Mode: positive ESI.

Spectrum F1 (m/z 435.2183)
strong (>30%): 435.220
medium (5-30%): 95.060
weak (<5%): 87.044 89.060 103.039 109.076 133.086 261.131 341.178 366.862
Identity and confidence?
Best ion formula, uncertain: C18H36NaO10+. This ion alone may not settle the call. tR 147 s.

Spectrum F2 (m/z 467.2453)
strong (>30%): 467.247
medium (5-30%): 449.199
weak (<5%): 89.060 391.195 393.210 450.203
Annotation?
Composition C19H40NaO11+; not identified further. This ion alone may not settle the call. tR 147 s.

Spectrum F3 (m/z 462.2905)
strong (>30%): 89.060 [C4H9O2+] 133.086
medium (5-30%): 57.034 [C3H5O+] 87.044 [C4H7O2+] 101.060 [C5H9O2+] 103.039 [C4H7O3+] 119.070 [C5H11O3+] 131.070 [C6H11O3+] 177.112 [C8H17O4+] 445.264 [C19H41O11+ (loss of NH3)]
Identity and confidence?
[M+NH4]+ of C19H40O11; a weak lead is OCCOCCOCCOCCOCCOCCOCCOCCOCCOCO or something close to it. tR 148 s.
Candidates for C19H40O11 [M+NH4]+, with the chance of each: OCCOCCOCCOCCOCCOCCOCCOCCOCC(O)CO (in silico): 0.08 | OCCOCCOCCOCCOCCOCCOCCOCCOCCOCO: 0.03 | none of these: 0.89

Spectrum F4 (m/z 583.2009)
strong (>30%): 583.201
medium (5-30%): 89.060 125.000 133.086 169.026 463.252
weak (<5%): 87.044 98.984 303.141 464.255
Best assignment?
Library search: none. No formula scored well. Low-mass fragments fit 89.060 C4H9O2+, 87.044 C4H7O2+. Possible markers: 89.060 (polyethylene glycol unit). tR 148 s.

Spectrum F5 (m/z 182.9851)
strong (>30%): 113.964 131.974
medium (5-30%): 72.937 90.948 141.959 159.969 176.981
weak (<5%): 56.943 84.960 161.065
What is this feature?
Likely inorganic or metal-containing ion. tR 148 s.

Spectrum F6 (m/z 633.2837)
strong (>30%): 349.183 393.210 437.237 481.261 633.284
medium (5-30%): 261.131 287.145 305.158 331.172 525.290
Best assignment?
Best ion formula, uncertain: C27H42N6NaO10+. This ion alone may not settle the call. tR 149 s.

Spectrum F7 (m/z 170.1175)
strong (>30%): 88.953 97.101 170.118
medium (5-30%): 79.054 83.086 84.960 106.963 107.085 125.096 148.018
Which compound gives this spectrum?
Composition C9H16NO2+; not identified further. tR 149 s.

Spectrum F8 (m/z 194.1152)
strong (>30%): 194.117 [C9H17NNaO2+ precursor]
medium (5-30%): 58.066 [C3H8N+] 89.060 98.060 [C5H8NO+ (loss of C4H9NaO)] 133.086 135.044 152.071
weak (<5%): 70.065 [C4H8N+] 126.055 148.111
What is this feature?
Best ion formula, uncertain: C9H17NNaO2+. The call may need more than this one scan. tR 150 s.
Candidates for C9H17NO2 [M+Na]+, with the chance of each: gabapentin, NCC1(CC(=O)O)CCCCC1: 0.53 | none of these: 0.47

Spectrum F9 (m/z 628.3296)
strong (>30%): 89.060 [C4H9O2+] 109.005 133.086 153.031
medium (5-30%): 87.044 [C4H7O2+] 135.021 177.112 [C8H17O4+] 197.059 241.083 611.305 [C27H43N6O10+ (loss of NH3)]
Best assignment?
C27H46N7O10+; most likely C27H45N7O10 as [M+H]+. No structure assigned. This scan alone may not settle the call. tR 150 s.

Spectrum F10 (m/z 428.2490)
strong (>30%): 89.060 [C4H9O2+] 102.055 [C4H8NO2+]
medium (5-30%): 73.029 [C3H5O2+] 87.044 [C4H7O2+] 133.086 428.249 [C18H38NO10+ precursor]
weak (<5%): 58.029 146.081 177.112 234.134
Which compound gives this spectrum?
C18H38NO10+; most likely C18H37NO10 as [M+H]+. No structure assigned. tR 150 s.
Candidates for C18H37NO10 [M+H]+, with the chance of each: NC(=O)COCCOCCOCCOCCOCCOCCOCCOCCO (in silico): 0.06 | CNC(=O)OCCOCCOCCOCCOCCOCCOCCOCCO (in silico): 0.06 | none of these: 0.88

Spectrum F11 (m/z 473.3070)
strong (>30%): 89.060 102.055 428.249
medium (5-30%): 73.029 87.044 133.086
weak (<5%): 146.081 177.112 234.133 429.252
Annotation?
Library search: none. No formula scored well. Losses from the precursor: C2H7N to 428.249. Low-mass fragments fit 102.055 C4H8NO2+, 89.060 C4H9O2+, 87.044 C4H7O2+, 73.029 C3H5O2+. Possible markers: 89.060 (polyethylene glycol unit). tR 150 s.

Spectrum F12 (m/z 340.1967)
strong (>30%): 87.044 [C4H7O2+] 89.060 [C4H9O2+] 103.039 [C4H7O3+] 133.086
medium (5-30%): 103.075 [C5H11O2+] 131.070 [C6H11O3+] 147.065 [C6H11O4+] 175.096 [C8H15O4+] 235.118 [C10H19O6+] 340.197 [C14H30NO8+ precursor]
Which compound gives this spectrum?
[M+NH4]+ of C14H26O8; best candidate, uncertain: 1,4,7,10,13,16,19-heptaoxacyclohenicosan-2-one, O=C1COCCOCCOCCOCCOCCOCCO1. tR 151 s.
Candidates for C14H26O8 [M+NH4]+, with the chance of each: 1,4,7,10,13,16,19-heptaoxacyclohenicosan-2-one, O=C1COCCOCCOCCOCCOCCOCCO1: 0.64 | none of these: 0.36

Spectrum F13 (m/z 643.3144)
strong (>30%): 89.060 [C4H9O2+] 643.315 [C26H52NaO16+ precursor]
medium (5-30%): 87.044 [C4H7O2+] 103.039 [C4H7O3+] 109.005 133.086 135.020 153.031 481.261 [C20H42NaO11+]
weak (<5%): 309.977
Which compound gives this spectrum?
Best ion formula, uncertain: C26H52NaO16+. This scan alone may not settle the call. tR 151 s.

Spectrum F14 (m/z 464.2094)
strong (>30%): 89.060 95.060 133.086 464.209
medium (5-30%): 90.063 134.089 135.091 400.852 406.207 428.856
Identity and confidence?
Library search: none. No formula scored well. Low-mass fragments fit 95.060 C5H7N2+, 89.060 C4H9O2+. Possible markers: 89.060 (polyethylene glycol unit). tR 152 s.

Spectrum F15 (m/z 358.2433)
strong (>30%): 59.050 [C3H7O+] 89.060 [C4H9O2+] 103.075 [C5H11O2+] 133.086 147.102 [C7H15O3+]
medium (5-30%): 177.112 [C8H17O4+] 341.217 [C15H33O8+ (loss of NH3)]
weak (<5%): 87.044 104.079 342.221
Best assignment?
Likely COCCOCCOCCOCCOCCOCCOCCO (C15H32O8, [M+NH4]+). Likely class: Organooxygen compounds. tR 154 s.
Candidates for C15H32O8 [M+NH4]+, with the chance of each: COCCOCCOCCOCCOCCOCCOCCO: 0.75 | none of these: 0.25

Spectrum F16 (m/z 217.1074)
strong (>30%): 111.044 [C6H7O2+] 155.070 [C8H11O3+ (loss of C2H6O2)] 173.081 [C8H13O4+ (loss of C2H4O)] 217.107 [C10H17O5+ precursor]
medium (5-30%): 55.055 [C4H7+] 83.049 [C5H7O+] 89.060 [C4H9O2+] 101.060 [C5H9O2+] 129.055 [C6H9O3+ (loss of C4H8O2)] 199.096 [C10H15O4+ (loss of H2O)]
Which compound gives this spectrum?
[M+H]+ of C10H16O5; best candidate, uncertain: Lactone G (AA-DEG), O=C1CCCCC(=O)OCCOCCO1. tR 155 s.
Candidates for C10H16O5 [M+H]+, with the chance of each: Lactone G (AA-DEG), O=C1CCCCC(=O)OCCOCCO1: 0.62 | none of these: 0.38

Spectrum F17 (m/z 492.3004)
strong (>30%): 87.044 [C4H7O2+]
medium (5-30%): 89.060 [C4H9O2+] 113.060 [C6H9O2+] 131.070 [C6H11O3+] 133.086 175.096 [C8H15O4+]
weak (<5%): 73.029 [C3H5O2+] 95.049 [C6H7O+] 157.086 [C8H13O3+] 177.112
Identity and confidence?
[M+NH4]+ of C20H42O12; a weak lead is OCCOCCOCCOCCOCCOOCCOCCOCCOCCOCCO or something close to it. Likely class: Organooxygen compounds. tR 156 s.
Candidates for C20H42O12 [M+NH4]+, with the chance of each: OCCOCCOCCOCCOCCOOCCOCCOCCOCCOCCO: 0.20 | none of these: 0.80

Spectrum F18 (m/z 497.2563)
strong (>30%): 479.246 [C20H40NaO11+ (loss of H2O)] 497.257 [C20H42NaO12+ precursor]
medium (5-30%): 480.249
weak (<5%): 171.138
What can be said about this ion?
[M+Na]+ of C20H42O12; a weak lead is OCCOCCOCCOCCOCCOOCCOCCOCCOCCOCCO or something close to it. This ion alone may not settle the call. tR 157 s.

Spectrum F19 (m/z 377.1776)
strong (>30%): 377.178 [C15H30NaO9+ precursor]
medium (5-30%): 319.173 [C13H28NaO7+ (loss of C2H2O2)]
weak (<5%): 81.070 [C6H9+] 87.044 [C4H7O2+] 89.060 [C4H9O2+] 133.086 192.043 214.055 227.201 347.168 [C14H28NaO8+ (loss of CH2O)]
Identity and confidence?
C15H30NaO9+; most likely C15H30O9 as [M+Na]+. No structure assigned. This scan alone may not settle the call. tR 157 s.
Candidates for C15H30O9 [M+Na]+, with the chance of each: O=C(O)CCOCCOCCOCCOCCOCCOCCO: 0.11 | none of these: 0.89

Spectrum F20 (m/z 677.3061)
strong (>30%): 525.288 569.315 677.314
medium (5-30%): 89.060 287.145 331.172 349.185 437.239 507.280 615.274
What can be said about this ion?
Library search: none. No formula scored well. Low-mass fragments fit 89.060 C4H9O2+. Possible markers: 89.060 (polyethylene glycol unit). tR 158 s.

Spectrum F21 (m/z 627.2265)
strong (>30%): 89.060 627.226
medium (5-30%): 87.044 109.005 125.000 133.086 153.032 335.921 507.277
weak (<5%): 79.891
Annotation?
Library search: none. No formula scored well. Low-mass fragments fit 89.060 C4H9O2+, 87.044 C4H7O2+. Possible markers: 89.060 (polyethylene glycol unit). tR 158 s.

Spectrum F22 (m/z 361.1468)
strong (>30%): 361.147 [C14H26NaO9+ precursor]
medium (5-30%): 303.141 [C12H24NaO7+ (loss of C2H2O2)] 319.136 [C12H24NaO8+ (loss of C2H2O)]
weak (<5%): 72.081 89.060 [C4H9O2+] 123.091 275.109 [C10H20NaO7+ (loss of C4H6O2)] 301.126 [C12H22NaO7+ (loss of C2H4O2)] 320.900 338.910
What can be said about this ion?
Best ion formula, uncertain: C14H26NaO9+. tR 158 s.
Candidates for C14H26O9 [M+Na]+, with the chance of each: CC(=O)OCCOCCOCCOCCOCCOCC(=O)O: 0.52 | none of these: 0.48

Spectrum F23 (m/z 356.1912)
strong (>30%): 87.044 [C4H7O2+]
medium (5-30%): 89.060 [C4H9O2+] 103.039 [C4H7O3+] 133.086
weak (<5%): 72.081 73.029 [C3H5O2+] 90.977 220.934 239.149 311.205
Best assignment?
C14H30NO9+; most likely C14H26O9 as [M+NH4]+. No structure assigned. tR 159 s.

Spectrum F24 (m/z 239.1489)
strong (>30%): 89.060 [C4H9O2+] 133.086
medium (5-30%): 84.960 198.001 216.012 216.951 217.075 234.961 239.148 [C10H23O6+ precursor]
weak (<5%): 235.085
Identity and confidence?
Likely pentaethylene glycol, OCCOCCOCCOCCOCCO (C10H22O6, [M+H]+). Likely class: Organooxygen compounds. tR 159 s.
Candidates for C10H22O6 [M+H]+, with the chance of each: pentaethylene glycol, OCCOCCOCCOCCOCCO: 0.86 | none of these: 0.14

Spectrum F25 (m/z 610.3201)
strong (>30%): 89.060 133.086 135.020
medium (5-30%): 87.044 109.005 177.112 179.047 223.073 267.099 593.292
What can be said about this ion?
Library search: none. Candidate ion formulas, none certain: C29H49NNaO11+ (score 0.11, explains 96%). Losses from the precursor: NH3 to 593.292. Low-mass fragments fit 89.060 C4H9O2+, 87.044 C4H7O2+. Possible markers: 89.060 (polyethylene glycol unit). tR 160 s.

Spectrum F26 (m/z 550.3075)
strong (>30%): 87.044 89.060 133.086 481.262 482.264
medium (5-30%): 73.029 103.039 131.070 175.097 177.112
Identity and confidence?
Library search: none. No formula scored well. Low-mass fragments fit 103.039 C4H7O3+, 89.060 C4H9O2+, 87.044 C4H7O2+, 73.029 C3H5O2+. Possible markers: 89.060 (polyethylene glycol unit). tR 160 s.

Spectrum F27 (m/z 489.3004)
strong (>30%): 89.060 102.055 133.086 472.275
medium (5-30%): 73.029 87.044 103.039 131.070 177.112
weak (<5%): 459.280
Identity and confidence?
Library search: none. Candidate ion formulas, none certain: C24H45N2O6S+ (score 0.26, explains 95%); C20H45N2O11+ (score 0.12, explains 93%). Losses from the precursor: NH3 to 472.275. Low-mass fragments fit 103.039 C4H7O3+, 102.055 C4H8NO2+, 89.060 C4H9O2+, 87.044 C4H7O2+, 73.029 C3H5O2+. Possible markers: 89.060 (polyethylene glycol unit). tR 161 s.

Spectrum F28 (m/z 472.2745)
strong (>30%): 89.060 [C4H9O2+] 102.055 [C4H8NO2+]
medium (5-30%): 73.029 [C3H5O2+] 87.044 [C4H7O2+] 103.039 [C4H7O3+] 133.086 249.116 472.276 [C20H42NO11+ precursor]
weak (<5%): 177.112 [C8H17O4+] 242.127
What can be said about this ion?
Best ion formula, uncertain: C20H42NO11+. tR 161 s.

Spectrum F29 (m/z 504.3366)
strong (>30%): 89.060 [C4H9O2+] 133.086
medium (5-30%): 87.044 [C4H7O2+] 177.112 [C8H17O4+] 459.280 [C20H43O11+ (loss of C2H7N)]
weak (<5%): 131.070 134.089 175.096 221.138 504.337 [C22H50NO11+ precursor]
What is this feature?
[M+NH4]+ of C22H46O11; best candidate, uncertain: CCOCCOCCOCCOCCOCCOCCOCCOCCOCCOCCO. Likely class: Organooxygen compounds. tR 161 s.
Candidates for C22H46O11 [M+NH4]+, with the chance of each: CCOCCOCCOCCOCCOCCOCCOCCOCCOCCOCCO: 0.64 | OCCOCCOCCOCCOCCCCOCCOCCOCCOCCOCCO: 0.03 | none of these: 0.33

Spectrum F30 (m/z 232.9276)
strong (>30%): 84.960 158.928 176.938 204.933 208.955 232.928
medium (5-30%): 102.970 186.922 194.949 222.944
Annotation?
Likely inorganic or metal-containing ion. tR 161 s.

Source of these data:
Source: Homo sapiens
Instrument: Q Exactive
Study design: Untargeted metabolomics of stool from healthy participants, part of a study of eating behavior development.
Material: stool
Extract: ethanol-water (9:1)
Method: C18 RP-UHPLC, Q Exactive, positive mode
Clinical group: healthy
Dataset: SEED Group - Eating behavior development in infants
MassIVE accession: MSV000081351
